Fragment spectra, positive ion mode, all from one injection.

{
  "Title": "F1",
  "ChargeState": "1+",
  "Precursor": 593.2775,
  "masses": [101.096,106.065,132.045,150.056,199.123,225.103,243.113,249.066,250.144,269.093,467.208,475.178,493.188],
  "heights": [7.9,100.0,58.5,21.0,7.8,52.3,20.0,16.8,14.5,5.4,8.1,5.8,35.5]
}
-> Best ion formula, uncertain: C35H37N4O5+. Retention time: 246 s.

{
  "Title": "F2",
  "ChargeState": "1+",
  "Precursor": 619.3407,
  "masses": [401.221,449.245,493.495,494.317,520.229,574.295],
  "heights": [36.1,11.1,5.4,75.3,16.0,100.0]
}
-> C37H43N6O3+; most likely C37H42N6O3 as [M+H]+. No structure assigned. A better scan would help confirm this. Retention time: 244 s.
Ranked candidates for C37H42N6O3 [M+H]+: CCNC(=O)Nc1ccc(Cc2ccc(NC(=O)Nc3ccc(Cc4ccc(NC(=O)NC5CCCCC5)cc4)cc3)cc2)cc1 (in silico) 0.11 | not listed 0.89

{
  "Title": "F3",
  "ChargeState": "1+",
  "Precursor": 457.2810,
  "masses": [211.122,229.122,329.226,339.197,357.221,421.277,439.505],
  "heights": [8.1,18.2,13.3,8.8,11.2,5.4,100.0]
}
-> Best ion formula, uncertain: C24H41O8+. A better scan would help confirm this. Some main peaks are unassigned, so the spectrum may be mixed. Retention time: 288 s.

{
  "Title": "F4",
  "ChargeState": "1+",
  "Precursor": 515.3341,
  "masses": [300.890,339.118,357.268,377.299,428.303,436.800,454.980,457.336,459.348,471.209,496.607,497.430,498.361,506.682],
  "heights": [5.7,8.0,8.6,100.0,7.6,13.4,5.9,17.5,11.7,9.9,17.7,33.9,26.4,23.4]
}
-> Best ion formula, uncertain: C26H47N2O8+. This ion alone may not settle the call. Some main peaks are unassigned, so the spectrum may be mixed. Retention time: 319 s.

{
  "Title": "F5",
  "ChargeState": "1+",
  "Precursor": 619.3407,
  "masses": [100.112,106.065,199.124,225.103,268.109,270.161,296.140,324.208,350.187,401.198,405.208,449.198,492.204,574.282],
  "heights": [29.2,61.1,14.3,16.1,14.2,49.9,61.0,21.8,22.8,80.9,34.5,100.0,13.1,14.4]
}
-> Neutral losses: C2H7N to 574.282. C37H43N6O3+; most likely C37H42N6O3 as [M+H]+. No structure assigned. Retention time: 244 s.
Ranked candidates for C37H42N6O3 [M+H]+: CCNC(=O)Nc1ccc(Cc2ccc(NC(=O)Nc3ccc(Cc4ccc(NC(=O)NC5CCCCC5)cc4)cc3)cc2)cc1 (in silico) 0.15 | not listed 0.85

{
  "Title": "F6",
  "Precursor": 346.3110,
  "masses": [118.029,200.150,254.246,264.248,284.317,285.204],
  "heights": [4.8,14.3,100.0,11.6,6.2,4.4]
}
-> Best ion formula, uncertain: C23H40NO+. A better scan would help confirm this. Retention time: 270 s.

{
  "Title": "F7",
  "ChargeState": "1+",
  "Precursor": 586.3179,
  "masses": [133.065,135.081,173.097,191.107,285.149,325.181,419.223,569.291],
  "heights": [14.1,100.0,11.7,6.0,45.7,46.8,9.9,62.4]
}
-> Neutral losses: NH3 to 569.291. [M+NH4]+ of C36H40O6; a weak lead is CC(C)(c1ccc(O)cc1)c1ccc(OCC(O)COc2ccc(C(C)(C)c3ccc(OCC4CO4)cc3)cc2)cc1 or something close to it. Class: Benzene and substituted derivatives. Retention time: 323 s.
Ranked candidates for C36H40O6 [M+NH4]+: CC(C)(c1ccc(O)cc1)c1ccc(OCC(O)COc2ccc(C(C)(C)c3ccc(OCC4CO4)cc3)cc2)cc1 0.39 | CC1(C)c2ccc(cc2)OCC(O)COc2ccc(cc2)C(C)(C)c2ccc(cc2)OCC(O)COc2ccc1cc2 0.32 | not listed 0.29

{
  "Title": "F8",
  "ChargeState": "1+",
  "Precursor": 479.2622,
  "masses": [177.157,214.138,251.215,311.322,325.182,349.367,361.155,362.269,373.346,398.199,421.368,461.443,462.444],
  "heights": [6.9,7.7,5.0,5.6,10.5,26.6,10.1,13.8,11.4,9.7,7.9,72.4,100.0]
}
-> Ion formula C24H40NaO8+; adduct and structure open. This ion alone may not settle the call. Retention time: 292 s.

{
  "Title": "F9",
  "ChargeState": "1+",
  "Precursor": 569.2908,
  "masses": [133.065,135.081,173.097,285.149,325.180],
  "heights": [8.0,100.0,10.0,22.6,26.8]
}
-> [M+H]+ of C36H40O6; a weak lead is CC(C)(c1ccc(O)cc1)c1ccc(OCC(O)COc2ccc(C(C)(C)c3ccc(OCC4CO4)cc3)cc2)cc1 or something close to it. Retention time: 317 s.
Ranked candidates for C36H40O6 [M+H]+: CC1(C)c2ccc(cc2)OCC(O)COc2ccc(cc2)C(C)(C)c2ccc(cc2)OCC(O)COc2ccc1cc2 0.30 | CC(C)(c1ccc(O)cc1)c1ccc(OCC(O)COc2ccc(C(C)(C)c3ccc(OCC4CO4)cc3)cc2)cc1 0.25 | not listed 0.45

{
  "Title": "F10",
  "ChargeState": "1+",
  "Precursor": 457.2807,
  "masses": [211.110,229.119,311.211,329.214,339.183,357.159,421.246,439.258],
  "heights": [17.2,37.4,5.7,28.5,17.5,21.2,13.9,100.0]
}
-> Best ion formula, uncertain: C24H41O8+. A better scan would help confirm this. Some main peaks are unassigned, so the spectrum may be mixed. Retention time: 296 s.

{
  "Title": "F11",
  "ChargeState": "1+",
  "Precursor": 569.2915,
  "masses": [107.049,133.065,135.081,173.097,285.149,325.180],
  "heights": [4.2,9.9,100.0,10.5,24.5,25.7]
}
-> [M+H]+ of C36H40O6; a weak lead is CC(C)(c1ccc(O)cc1)c1ccc(OCC(O)COc2ccc(C(C)(C)c3ccc(OCC4CO4)cc3)cc2)cc1 or something close to it. Retention time: 326 s.
Ranked candidates for C36H40O6 [M+H]+: CC1(C)c2ccc(cc2)OCC(O)COc2ccc(cc2)C(C)(C)c2ccc(cc2)OCC(O)COc2ccc1cc2 0.30 | CC(C)(c1ccc(O)cc1)c1ccc(OCC(O)COc2ccc(C(C)(C)c3ccc(OCC4CO4)cc3)cc2)cc1 0.25 | not listed 0.45

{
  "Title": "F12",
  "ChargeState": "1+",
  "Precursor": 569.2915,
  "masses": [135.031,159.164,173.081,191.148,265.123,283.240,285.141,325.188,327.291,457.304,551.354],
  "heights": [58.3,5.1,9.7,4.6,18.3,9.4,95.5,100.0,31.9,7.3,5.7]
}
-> Best ion formula, uncertain: C36H41O6+. A better scan would help confirm this. Some main peaks are unassigned, so the spectrum may be mixed. Retention time: 326 s.

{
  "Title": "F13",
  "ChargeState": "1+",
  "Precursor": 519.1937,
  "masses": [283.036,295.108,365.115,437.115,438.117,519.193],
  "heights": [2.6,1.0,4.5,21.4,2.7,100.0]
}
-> Formula candidates: C20H31N4O12+ (100% of fragment height). Retention time: 327 s.

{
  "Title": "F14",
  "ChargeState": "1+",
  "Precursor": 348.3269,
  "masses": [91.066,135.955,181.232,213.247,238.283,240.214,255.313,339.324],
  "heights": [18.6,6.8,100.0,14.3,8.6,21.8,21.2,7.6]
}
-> Best ion formula, uncertain: C23H42NO+. A better scan would help confirm this. Some main peaks are unassigned, so the spectrum may be mixed. Retention time: 237 s.

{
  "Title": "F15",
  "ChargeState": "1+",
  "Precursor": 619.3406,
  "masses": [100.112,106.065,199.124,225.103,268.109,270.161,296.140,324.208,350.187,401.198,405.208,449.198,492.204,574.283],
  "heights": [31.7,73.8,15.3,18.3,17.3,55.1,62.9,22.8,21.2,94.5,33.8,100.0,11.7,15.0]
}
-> Neutral losses: C2H7N to 574.283. C37H43N6O3+; most likely C37H42N6O3 as [M+H]+. No structure assigned. Retention time: 236 s.
Ranked candidates for C37H42N6O3 [M+H]+: CCNC(=O)Nc1ccc(Cc2ccc(NC(=O)Nc3ccc(Cc4ccc(NC(=O)NC5CCCCC5)cc4)cc3)cc2)cc1 (in silico) 0.15 | not listed 0.85

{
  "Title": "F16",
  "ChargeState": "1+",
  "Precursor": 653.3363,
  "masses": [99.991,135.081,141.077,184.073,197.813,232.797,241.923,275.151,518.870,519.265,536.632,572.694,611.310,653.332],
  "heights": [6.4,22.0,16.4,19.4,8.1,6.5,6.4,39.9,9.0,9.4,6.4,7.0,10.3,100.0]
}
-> By mass alone: 141.077 C5H9N4O+, 135.081 C9H11O+. Retention time: 243 s.

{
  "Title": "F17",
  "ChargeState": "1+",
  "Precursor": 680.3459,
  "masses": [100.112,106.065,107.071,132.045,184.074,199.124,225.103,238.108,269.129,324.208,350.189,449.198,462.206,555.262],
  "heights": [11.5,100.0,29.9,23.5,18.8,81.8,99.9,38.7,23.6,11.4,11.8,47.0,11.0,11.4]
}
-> C39H46N5O6+; most likely C39H45N5O6 as [M+H]+. No structure assigned. Retention time: 237 s.

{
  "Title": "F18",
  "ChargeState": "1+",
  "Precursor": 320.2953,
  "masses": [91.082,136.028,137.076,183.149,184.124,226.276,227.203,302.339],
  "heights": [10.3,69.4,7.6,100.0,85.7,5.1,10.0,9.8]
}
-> Best ion formula, uncertain: C21H38NO+. A better scan would help confirm this. Some main peaks are unassigned, so the spectrum may be mixed. Retention time: 247 s.

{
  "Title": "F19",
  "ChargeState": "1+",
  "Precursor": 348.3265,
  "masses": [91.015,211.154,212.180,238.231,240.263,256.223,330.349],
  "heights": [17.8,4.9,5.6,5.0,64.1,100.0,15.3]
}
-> Best ion formula, uncertain: C23H42NO+. A better scan would help confirm this. Some main peaks are unassigned, so the spectrum may be mixed. Retention time: 309 s.

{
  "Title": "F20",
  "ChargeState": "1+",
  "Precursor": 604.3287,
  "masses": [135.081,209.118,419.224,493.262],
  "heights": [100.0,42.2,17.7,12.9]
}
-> [M+NH4]+ of C36H42O7, probably CC(C)(c1ccc(O)cc1)c1ccc(OCC(O)COc2ccc(C(C)(C)c3ccc(OCC(O)CO)cc3)cc2)cc1. Class: Benzene and substituted derivatives. Retention time: 264 s.
Ranked candidates for C36H42O7 [M+NH4]+: CC(C)(c1ccc(O)cc1)c1ccc(OCC(O)COc2ccc(C(C)(C)c3ccc(OCC(O)CO)cc3)cc2)cc1 0.75 | CC(C)(c1ccc(OCC(O)CO)cc1)c1ccc(Oc2ccc(C(C)(C)c3ccc(OCC(O)CO)cc3)cc2)cc1 0.04 | not listed 0.21

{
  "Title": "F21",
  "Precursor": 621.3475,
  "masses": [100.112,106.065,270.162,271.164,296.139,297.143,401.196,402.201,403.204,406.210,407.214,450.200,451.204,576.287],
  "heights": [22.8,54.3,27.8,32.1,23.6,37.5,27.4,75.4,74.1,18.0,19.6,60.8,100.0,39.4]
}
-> By mass alone: 106.065 C7H8N+, 100.112 C6H14N+. Retention time: 243 s.

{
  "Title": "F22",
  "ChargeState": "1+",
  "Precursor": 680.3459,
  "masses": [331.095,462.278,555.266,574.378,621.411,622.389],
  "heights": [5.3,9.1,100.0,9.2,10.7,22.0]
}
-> C39H46N5O6+; most likely C39H45N5O6 as [M+H]+. No structure assigned. A better scan would help confirm this. Retention time: 237 s.

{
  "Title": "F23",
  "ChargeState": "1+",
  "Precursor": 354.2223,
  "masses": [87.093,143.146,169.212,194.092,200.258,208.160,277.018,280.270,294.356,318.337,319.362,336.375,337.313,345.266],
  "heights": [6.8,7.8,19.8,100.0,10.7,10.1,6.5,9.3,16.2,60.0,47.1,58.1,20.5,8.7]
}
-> Best ion formula, uncertain: C26H28N+. A better scan would help confirm this. Some main peaks are unassigned, so the spectrum may be mixed. Retention time: 253 s.

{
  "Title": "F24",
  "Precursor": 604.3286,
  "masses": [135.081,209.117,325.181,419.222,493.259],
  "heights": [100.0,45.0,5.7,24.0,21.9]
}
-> [M+NH4]+ of C36H42O7, probably CC(C)(c1ccc(O)cc1)c1ccc(OCC(O)COc2ccc(C(C)(C)c3ccc(OCC(O)CO)cc3)cc2)cc1. Retention time: 255 s.
Ranked candidates for C36H42O7 [M+NH4]+: CC(C)(c1ccc(O)cc1)c1ccc(OCC(O)COc2ccc(C(C)(C)c3ccc(OCC(O)CO)cc3)cc2)cc1 0.75 | CC(C)(c1ccc(OCC(O)CO)cc1)c1ccc(Oc2ccc(C(C)(C)c3ccc(OCC(O)CO)cc3)cc2)cc1 0.04 | not listed 0.21

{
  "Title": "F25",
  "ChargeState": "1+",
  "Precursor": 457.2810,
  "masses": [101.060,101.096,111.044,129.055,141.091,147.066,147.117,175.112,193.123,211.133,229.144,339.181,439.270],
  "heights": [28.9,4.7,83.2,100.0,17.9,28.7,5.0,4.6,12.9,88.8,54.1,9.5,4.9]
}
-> Best ion formula, uncertain: C24H41O8+. Retention time: 287 s.

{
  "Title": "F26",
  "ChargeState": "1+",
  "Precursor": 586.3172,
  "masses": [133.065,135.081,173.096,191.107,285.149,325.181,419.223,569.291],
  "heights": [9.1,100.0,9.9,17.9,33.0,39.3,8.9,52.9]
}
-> Neutral losses: NH3 to 569.291. [M+NH4]+ of C36H40O6; a weak lead is CC(C)(c1ccc(O)cc1)c1ccc(OCC(O)COc2ccc(C(C)(C)c3ccc(OCC4CO4)cc3)cc2)cc1 or something close to it. Class: Benzene and substituted derivatives. Retention time: 315 s.
Ranked candidates for C36H40O6 [M+NH4]+: CC(C)(c1ccc(O)cc1)c1ccc(OCC(O)COc2ccc(C(C)(C)c3ccc(OCC4CO4)cc3)cc2)cc1 0.39 | CC1(C)c2ccc(cc2)OCC(O)COc2ccc(cc2)C(C)(C)c2ccc(cc2)OCC(O)COc2ccc1cc2 0.32 | not listed 0.29

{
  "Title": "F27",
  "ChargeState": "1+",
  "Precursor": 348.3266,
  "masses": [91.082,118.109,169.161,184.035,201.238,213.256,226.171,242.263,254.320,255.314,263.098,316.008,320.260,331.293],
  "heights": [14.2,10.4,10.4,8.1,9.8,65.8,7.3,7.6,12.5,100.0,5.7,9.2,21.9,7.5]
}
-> Best ion formula, uncertain: C23H42NO+. A better scan would help confirm this. Some main peaks are unassigned, so the spectrum may be mixed. Retention time: 248 s.

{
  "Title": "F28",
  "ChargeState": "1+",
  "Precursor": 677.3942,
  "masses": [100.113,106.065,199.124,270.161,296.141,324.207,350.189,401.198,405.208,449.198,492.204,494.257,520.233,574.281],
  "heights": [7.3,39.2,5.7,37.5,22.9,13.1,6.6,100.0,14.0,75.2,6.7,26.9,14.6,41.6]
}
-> By mass alone: 106.065 C7H8N+, 100.113 C6H14N+. Retention time: 233 s.

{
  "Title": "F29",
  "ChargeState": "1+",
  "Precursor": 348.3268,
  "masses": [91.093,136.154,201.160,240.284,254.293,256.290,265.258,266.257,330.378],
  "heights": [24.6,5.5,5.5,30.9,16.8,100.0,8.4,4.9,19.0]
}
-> Ion formula C23H42NO+; adduct and structure open. A better scan would help confirm this. Some main peaks are unassigned, so the spectrum may be mixed. Retention time: 269 s.

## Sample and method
Species: Homo sapiens
Instrument: LTQ Orbitrap Velos
Study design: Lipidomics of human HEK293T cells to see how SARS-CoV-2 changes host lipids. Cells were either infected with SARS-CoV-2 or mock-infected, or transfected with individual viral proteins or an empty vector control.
Material: cells
Treatment: viral protein orf9b plasmid
Time: 48 h
Strain: HEK293T
Dataset: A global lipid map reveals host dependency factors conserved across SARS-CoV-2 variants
